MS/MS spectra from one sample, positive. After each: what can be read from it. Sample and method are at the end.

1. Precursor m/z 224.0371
Strong | 113.964 [C3NO2S+] / 120.044 [C7H6NO+] / 141.958 [C4NO3S+ loss of C6H10] / 159.969 / 178.032 [C9H8NOS+ loss of CH2O2] / 224.038 [C10H10NO3S+ (precursor)]
Medium | 131.974 [C3H2NO3S+ loss of C7H8]
Weak | 86.990 [C3H3OS+] / 90.948 / 105.000 [C3H5O2S+] / 130.966 / 148.977 / 155.975 / 177.956 / 182.985 / 200.972
Annotation?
[M+H]+ of C10H9NO3S; best candidate, uncertain: Dihydroaeruginoic acid, O=C(O)C1CSC(c2ccccc2O)=N1. A better scan would help confirm this. (p = 0.61). tR 300 s.
Ranked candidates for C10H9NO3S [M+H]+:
  Dihydroaeruginoic acid, O=C(O)C1CSC(c2ccccc2O)=N1 61%
  O=C(O)C1CSC(c2ccc(O)cc2)=N1 3%
  O=C(O)C1CN=C(c2cccc(O)c2)S1 3%
  O=C(O)C1CN=C(c2ccccc2O)S1 3%
  something else 30%

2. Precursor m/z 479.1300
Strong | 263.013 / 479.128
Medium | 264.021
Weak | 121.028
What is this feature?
Tentative formulas, best first: C21H23N2O11+ (score 0.89, explains 94%). If right, neutral C21H22N2O11, [M+H]+. tR 300 s.

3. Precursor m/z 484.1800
Strong | 197.096 [C14H13O+] / 208.042 [C10H10NO2S+]
Medium | 120.044 [C7H6NO+] / 129.070 [C10H9+] / 141.069 [C11H9+] / 155.085 [C12H11+] / 171.117 [C13H15+] / 178.032 [C9H8NOS+] / 179.085 [C14H11+] / 181.101 [C14H13+] / 199.111 [C14H15O+]
Weak | 131.049 / 143.086 [C11H11+] / 167.085 / 169.101 [C13H13+] / 183.080 [C13H11O+] / 190.032 [C10H8NOS+] / 195.117 [C15H15+] / 201.091 [C13H13O2+] / 277.016 [C13H9O5S+]
Annotation?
Best ion formula, uncertain: C26H30NO6S+. (p = 0.56). tR 301 s.

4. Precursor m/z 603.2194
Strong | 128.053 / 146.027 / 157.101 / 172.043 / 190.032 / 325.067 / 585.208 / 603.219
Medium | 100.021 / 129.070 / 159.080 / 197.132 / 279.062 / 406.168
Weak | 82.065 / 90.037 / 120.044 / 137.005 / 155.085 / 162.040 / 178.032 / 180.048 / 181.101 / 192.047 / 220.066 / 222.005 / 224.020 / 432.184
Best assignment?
Neutral losses: H2O to 585.208. By mass alone: 157.101 C12H13+, 155.085 C12H11+, 129.070 C10H9+, 82.065 C5H8N+. Tentative formulas, best first: C30H39N2O7S2+ (score 0.12, explains 100%). tR 304 s.

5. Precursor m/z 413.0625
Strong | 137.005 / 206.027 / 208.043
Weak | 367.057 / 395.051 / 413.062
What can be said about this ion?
Likely iron adduct ion: FeC12H23NO11+. (p = 0.50). tR 306 s.

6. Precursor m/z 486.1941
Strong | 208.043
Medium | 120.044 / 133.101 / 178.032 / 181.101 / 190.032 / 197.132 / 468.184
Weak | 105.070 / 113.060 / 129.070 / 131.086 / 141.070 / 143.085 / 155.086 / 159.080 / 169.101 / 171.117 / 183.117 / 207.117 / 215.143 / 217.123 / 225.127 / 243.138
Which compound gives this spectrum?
Neutral losses: H2O to 468.184. Tentative formulas, best first: C26H32NO6S+ (score 0.54, explains 100%); C20H33NNaO11+ (score 0.45, explains 100%). Assuming C26H32NO6S+: main product ions: 468.184 C26H30NO5S+, 243.138 C16H19O2+, 225.127 C16H17O+, 215.143 C15H19O+, 208.043 C10H10NO2S+, 207.117 C16H15+, 197.132 C15H17+, 190.032 C10H8NOS+, 181.101 C14H13+, 178.032 C9H8NOS+, 171.117 C13H15+, 169.101 C13H13+, 159.080 C11H11O+, 155.086 C12H11+, 143.085 C11H11+, 141.070 C11H9+, 133.101 C10H13+, 131.086 C10H11+, 129.070 C10H9+, 120.044 C7H6NO+, 113.060 C6H9O2+, 105.070 C8H9+. tR 306 s.

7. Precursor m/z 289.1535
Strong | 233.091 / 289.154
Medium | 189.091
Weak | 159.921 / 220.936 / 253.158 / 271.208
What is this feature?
Best ion formula, uncertain: C12H27NaO4P+. A better scan would help confirm this. tR 308 s.

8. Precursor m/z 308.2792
Strong | 89.060 / 151.096 [C6H15O4+]
Medium | 85.101 [C6H13+] / 133.086
Weak | 98.984 / 107.070 [C4H11O3+] / 291.252 [C16H35O4+ loss of NH3]
Annotation?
[M+NH4]+ of C16H34O4; a weak lead is 2-[2-(2-decoxyethoxy)ethoxy]ethanol, CCCCCCCCCCOCCOCCOCCO or something close to it. Likely class: Organooxygen compounds. (p = 0.56). tR 310 s.
Ranked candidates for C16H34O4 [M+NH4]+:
  2-[2-(2-decoxyethoxy)ethoxy]ethanol, CCCCCCCCCCOCCOCCOCCO 56%
  2-[2-[2-(8-methylnonoxy)ethoxy]ethoxy]ethanol, CC(C)CCCCCCCOCCOCCOCCO 11%
  something else 33%

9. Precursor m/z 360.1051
Strong | 137.005 [C7H5OS+] / 163.075 [C10H11O2+] / 179.085 [C14H11+] / 207.080 [C15H11O+] / 360.105 [C22H18NO2S+ (precursor)]
Medium | 105.033 [C7H5O+] / 120.044 [C7H6NO+] / 167.085 [C13H11+] / 180.093 [C14H12+•] / 206.027 [C10H8NO2S+] / 213.073 [C14H13S+] / 241.068 [C15H13OS+]
Weak | 85.011 [C4H5S+] / 141.070 [C11H9+] / 143.085 / 165.070 [C13H9+] / 178.077 / 180.011 / 185.042 [C12H9S+] / 208.088 / 232.042
What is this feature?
Best ion formula, uncertain: C22H18NO2S+. (p = 0.51). tR 312 s.

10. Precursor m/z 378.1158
Strong | 120.044 [C7H6NO+] / 137.005 [C7H5OS+] / 179.085 [C14H11+] / 206.027 [C10H8NO2S+] / 207.080 [C15H11O+] / 360.105 [C22H18NO2S+ loss of H2O]
Medium | 143.085 [C11H11+] / 167.086 [C13H11+] / 178.077 [C14H10+•] / 180.093 [C14H12+•] / 213.073 [C14H13S+] / 232.043 [C12H10NO2S+]
Weak | 85.011 [C4H5S+] / 128.062 / 141.070 [C11H9+] / 154.032 / 165.070 [C13H9+] / 180.011 / 181.065 / 181.102 / 185.042 [C12H9S+] / 187.057 / 194.027 [C9H8NO2S+] / 208.089 / 218.027 [C11H8NO2S+] / 219.035 / 241.068 [C15H13OS+] / 334.089
Identity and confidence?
C22H20NO3S+; most likely C22H19NO3S as [M+H]+. No structure assigned. (p = 0.85). tR 312 s.

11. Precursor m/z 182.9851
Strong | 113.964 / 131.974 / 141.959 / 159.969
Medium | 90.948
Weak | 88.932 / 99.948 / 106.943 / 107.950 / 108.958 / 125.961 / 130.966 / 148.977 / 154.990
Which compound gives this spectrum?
Reads as inorganic or metal-containing ion. (p = 0.80). tR 313 s.

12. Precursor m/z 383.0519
Strong | 190.032 [C10H8NOS+] / 236.020 [C11H10NOS2+] / 383.052 [C19H15N2O3S2+ (precursor)]
Medium | 230.027 [C12H8NO2S+]
Weak | 116.983 [C4H5S2+] / 120.044 [C7H6NO+] / 131.049 [C9H7O+] / 132.052 / 137.005 [C7H5OS+] / 232.042 [C12H10NO2S+] / 264.014 [C12H10NO2S2+]
Annotation?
C19H15N2O3S2+; most likely C19H14N2O3S2 as [M+H]+. No structure assigned. (p = 0.86). tR 313 s.
Ranked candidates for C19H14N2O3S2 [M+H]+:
  O=C1N=C(c2ccccc2O)SC1Cc1csc(-c2ccccc2O)n1 (in silico) 8%
  O=C1N=C(c2ccc(O)cc2)SC1Cc1csc(-c2ccc(O)cc2)n1 (in silico) 3%
  something else 89%

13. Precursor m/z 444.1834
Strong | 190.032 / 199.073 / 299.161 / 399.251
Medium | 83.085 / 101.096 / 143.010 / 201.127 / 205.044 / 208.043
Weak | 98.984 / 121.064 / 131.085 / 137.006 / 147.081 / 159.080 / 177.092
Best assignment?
By mass alone: 101.096 C6H13O+, 83.085 C6H11+. Tentative formulas, best first: C18H31NNaO10+ (score 0.18, explains 83%). tR 315 s.

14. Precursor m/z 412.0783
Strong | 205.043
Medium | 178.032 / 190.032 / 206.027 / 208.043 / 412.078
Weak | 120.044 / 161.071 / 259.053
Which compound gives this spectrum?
Tentative formulas, best first: C20H18N3O3S2+ (score 0.74, explains 100%); C14H19N3NaO8S+ (score 0.26, explains 100%). If right, neutral C20H17N3O3S2, [M+H]+. Assuming C20H18N3O3S2+: fragment formulas: 259.053 C13H11N2O2S+, 208.043 C10H10NO2S+, 206.027 C10H8NO2S+, 205.043 C10H9N2OS+, 190.032 C10H8NOS+, 178.032 C9H8NOS+, 161.071 C9H9N2O+, 120.044 C7H6NO+. tR 316 s.

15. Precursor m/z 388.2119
Strong | 105.033 [C7H5O+] / 163.075 [C10H11O2+] / 208.021
Medium | 120.044 [C7H6NO+] / 167.085 [C13H11+] / 193.101 [C15H13+] / 205.101 [C16H13+] / 207.030 / 233.096 / 234.099
Weak | 80.966 / 85.011 / 99.007 / 141.070 [C11H9+] / 191.085 [C15H11+] / 206.027 / 215.084 / 222.040 [C10H8NO5+] / 234.041
Annotation?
Best ion formula, uncertain: C22H30NO5+. (p = 0.81). tR 317 s.

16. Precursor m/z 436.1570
Strong | 129.070 [C10H9+] / 141.070 [C11H9+] / 143.085 [C11H11+] / 153.070 [C12H9+] / 165.070 [C13H9+] / 167.086 [C13H11+] / 169.101 [C13H13+] / 180.093 [C14H12+•] / 195.117 [C15H15+] / 224.038 [C10H10NO3S+]
Medium | 91.054 [C7H7+] / 117.070 [C9H9+] / 120.044 [C7H6NO+] / 154.077 [C12H10+•] / 155.085 [C12H11+] / 166.078 [C13H10+•] / 183.117 [C14H15+] / 418.147 [C25H24NO3S+ loss of H2O] / 436.158 [C25H26NO4S+ (precursor)]
Weak | 128.062 / 157.101 [C12H13+] / 171.117 [C13H15+] / 178.032 [C9H8NOS+] / 193.101 [C15H13+] / 206.027 [C10H8NO2S+] / 213.127 [C15H17O+] / 238.018 [C10H8NO4S+] / 271.114 [C17H19OS+]
Which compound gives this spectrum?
Best ion formula, uncertain: C25H26NO4S+. (p = 0.60). tR 317 s.
Ranked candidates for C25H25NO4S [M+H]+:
  CCc1ccccc1-c1cccc(COc2ccc(C3CC(=O)NS(=O)(=O)C3)cc2)c1 14%
  Cc1cccc(C)c1-c1cccc(COc2ccc(C3CC(=O)NS(=O)(=O)C3)cc2)c1 5%
  something else 81%

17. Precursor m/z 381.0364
Strong | 234.004 [C11H8NOS2+] / 381.036 [C19H13N2O3S2+ (precursor)]
Medium | 261.999 [C12H8NO2S2+]
Weak | 114.967 [C4H3S2+]
Identity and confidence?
Best ion formula, uncertain: C19H13N2O3S2+. (p = 0.67). tR 321 s.

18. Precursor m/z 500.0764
Strong | 99.026 [C5H7S+] / 190.032 [C10H8NOS+] / 218.064 [C12H12NOS+]
Medium | 126.037 [C6H8NS+] / 178.032 [C9H8NOS+] / 224.020 [C10H10NOS2+] / 245.075 [C13H13N2OS+] / 265.046 [C12H13N2OS2+] / 277.045 [C13H13N2OS2+] / 303.061 [C15H15N2OS2+] / 379.058 [C20H15N2O2S2+] / 500.077 [C23H22N3O4S3+ (precursor)]
Weak | 86.006 / 120.044 [C7H6NO+] / 125.029 / 137.006 [C7H5OS+] / 172.076 [C11H10NO+] / 180.048 [C9H10NOS+] / 184.076 / 185.084 / 187.086 [C11H11N2O+] / 192.048 [C10H10NOS+] / 233.075 [C12H13N2OS+] / 337.050 / 367.056 / 394.068 [C20H16N3O2S2+] / 456.087 [C22H22N3O2S3+ loss of CO2] / 468.051 [C22H18N3O3S3+ loss of CH4O]
What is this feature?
C23H22N3O4S3+; most likely C23H21N3O4S3 as [M+H]+. No structure assigned. (p = 0.85). tR 325 s.

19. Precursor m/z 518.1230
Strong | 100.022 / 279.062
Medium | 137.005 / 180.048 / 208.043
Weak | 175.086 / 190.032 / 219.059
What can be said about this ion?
Tentative formulas, best first: C23H24N3O9S+ (score 0.26, explains 97%). tR 325 s.

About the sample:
Source: Pseudomonas
Acquired on: Q Exactive
Preparation in this study: Crude Pseudomonas extract fractionated by SPE (20-100%) and numbered chromatographic fractions; LC-MS/MS on a Q Exactive.
Sample metadata: fraction: 2
Title: Fractions Pseudomonas
Tags: Bioactivity guided fractionation
Accession: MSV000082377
